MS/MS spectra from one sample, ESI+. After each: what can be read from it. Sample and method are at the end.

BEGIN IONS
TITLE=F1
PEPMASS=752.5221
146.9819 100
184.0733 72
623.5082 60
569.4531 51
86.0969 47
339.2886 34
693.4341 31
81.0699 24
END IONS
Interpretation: Likely formula C40H76NO8P ([M+Na]+, ion C40H76NNaO8P+). Class: Glycerophospholipids. (p = 0.85). RT = 8.6 min Collision energy 30.
Peak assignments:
- 81.0699 C6H9+
- 86.0969 C5H12N+
- 146.9819 C2H5NaO4P+
- 339.2886 C21H39O3+

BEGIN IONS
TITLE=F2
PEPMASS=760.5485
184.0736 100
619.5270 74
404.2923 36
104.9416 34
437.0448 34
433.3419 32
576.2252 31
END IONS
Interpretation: Ion formula probably C41H79NO9P+. (p = 0.69). RT = 8.6 min Collision energy 30.
Peak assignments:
- 184.0736 C5H15NO4P+
- 404.2923 C21H43NO4P+
- 619.5270 C39H71O5+

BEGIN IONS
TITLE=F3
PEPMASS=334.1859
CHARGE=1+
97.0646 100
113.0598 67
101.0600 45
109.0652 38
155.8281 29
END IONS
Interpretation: Ion formula probably C15H28NO7+. (p = 0.72). RT = 8.6 min Collision energy 30.
Peak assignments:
- 97.0646 C6H9O+
- 101.0600 C5H9O2+
- 109.0652 C7H9O+
- 113.0598 C6H9O2+

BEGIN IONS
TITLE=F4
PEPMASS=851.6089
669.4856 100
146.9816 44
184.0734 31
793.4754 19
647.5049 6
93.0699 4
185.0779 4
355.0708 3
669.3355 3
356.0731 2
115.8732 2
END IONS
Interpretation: Ion formula probably C44H88N2O11P+. Another ion of the same compound would help confirm this. RT = 8.6 min Collision energy 30.

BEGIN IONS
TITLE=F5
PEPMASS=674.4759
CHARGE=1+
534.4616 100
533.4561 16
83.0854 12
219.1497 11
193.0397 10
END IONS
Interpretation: Ion formula probably C36H69NO8P+. RT = 8.6 min Collision energy 30.

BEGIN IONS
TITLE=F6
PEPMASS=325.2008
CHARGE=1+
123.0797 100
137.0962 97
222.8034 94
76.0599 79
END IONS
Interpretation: Ion formula probably C18H29O5+. (p = 0.56). RT = 8.6 min Collision energy 30.
Peak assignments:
- 123.0797 C8H11O+
- 137.0962 C9H13O+

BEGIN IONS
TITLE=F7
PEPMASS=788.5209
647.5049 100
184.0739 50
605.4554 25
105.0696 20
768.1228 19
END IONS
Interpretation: Ion formula probably C45H75NO8P+. RT = 8.6 min Collision energy 30.

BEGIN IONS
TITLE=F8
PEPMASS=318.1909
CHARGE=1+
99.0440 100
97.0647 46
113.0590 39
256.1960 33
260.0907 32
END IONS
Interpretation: Ion formula probably C15H28NO6+. (p = 0.76). RT = 8.6 min Collision energy 30.
Peak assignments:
- 97.0647 C6H9O+
- 99.0440 C5H7O2+
- 113.0590 C6H9O2+

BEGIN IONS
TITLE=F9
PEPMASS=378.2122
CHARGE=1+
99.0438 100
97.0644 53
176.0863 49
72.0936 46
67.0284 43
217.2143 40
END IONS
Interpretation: Ion formula probably C17H32NO8+. This scan alone may not settle the call. (p = 0.88). RT = 8.6 min Collision energy 30.
Peak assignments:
- 97.0644 C6H9O+
- 99.0438 C5H7O2+

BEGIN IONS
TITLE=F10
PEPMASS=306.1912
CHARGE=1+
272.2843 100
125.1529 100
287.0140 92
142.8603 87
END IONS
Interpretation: Ion formula probably C14H28NO6+. This scan alone may not settle the call. Much of the strong signal is not assigned to this ion. RT = 8.6 min Collision energy 30.

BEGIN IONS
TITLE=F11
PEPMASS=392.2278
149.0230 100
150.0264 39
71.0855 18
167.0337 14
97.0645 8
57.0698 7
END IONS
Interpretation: Ion formula probably C18H34NO8+. Another ion of the same compound would help confirm this. (p = 0.69) The spectrum may be mixed. RT = 8.6 min Collision energy 30.
Peak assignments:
- 57.0698 C4H9+
- 71.0855 C5H11+
- 97.0645 C6H9O+
- 149.0230 C8H5O3+
- 167.0337 C8H7O4+

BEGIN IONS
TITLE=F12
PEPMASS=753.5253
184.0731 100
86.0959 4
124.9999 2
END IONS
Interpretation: Composition C40H76NNaO8P+; not identified further. Class: Glycerophospholipids. The selected precursor is its M+1 isotope peak. (p = 0.90). RT = 8.6 min Collision energy 30.

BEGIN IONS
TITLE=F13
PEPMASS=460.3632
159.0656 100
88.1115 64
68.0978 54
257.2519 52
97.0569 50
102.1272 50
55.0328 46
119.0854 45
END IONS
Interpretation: Composition C25H50NO6+; not identified further. This scan alone may not settle the call. (p = 0.95) The spectrum may be mixed. RT = 8.6 min Collision energy 30.
Peak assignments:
- 119.0854 C9H11+
- 159.0656 C7H11O4+

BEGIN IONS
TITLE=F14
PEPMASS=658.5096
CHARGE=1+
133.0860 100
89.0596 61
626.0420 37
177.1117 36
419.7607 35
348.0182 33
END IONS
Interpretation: Likely formula C33H68O11 ([M+NH4]+, ion C33H72NO11+). (p = 0.80). RT = 8.6 min Collision energy 30.
Candidates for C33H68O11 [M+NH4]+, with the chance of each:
- C13-Alcohol-10-ethoxylate, CCCCCCCCCCCCCOCCOCCOCCOCCOCCOCCOCCOCCOCCOCCO: 22%
- other: 78%
Peak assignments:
- 89.0596 C4H9O2+
- 133.0860 C6H13O3+
- 177.1117 C8H17O4+

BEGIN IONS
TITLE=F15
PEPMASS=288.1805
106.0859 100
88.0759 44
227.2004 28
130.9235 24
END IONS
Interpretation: Composition C14H26NO5+; not identified further. This scan alone may not settle the call. (p = 0.90) The spectrum may be mixed. RT = 8.6 min Collision energy 30.
Peak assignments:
- 88.0759 C4H10NO+
- 106.0859 C4H12NO2+

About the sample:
Species: Caenorhabditis elegans
Instrument: Thermo Orbitrap ID-X Tribrid
Study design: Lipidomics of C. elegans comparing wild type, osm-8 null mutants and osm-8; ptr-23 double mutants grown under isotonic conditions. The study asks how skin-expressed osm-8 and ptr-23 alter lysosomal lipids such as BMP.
This injection: medium: NGM plates with OP50, 51 mM NaCl; method: positive mode lipidomics, C18; genotype: osm-8(dr170) ptr-23(dr180) double mutant; material: whole worms (day 1 adults); time: day 1 adult
Dataset: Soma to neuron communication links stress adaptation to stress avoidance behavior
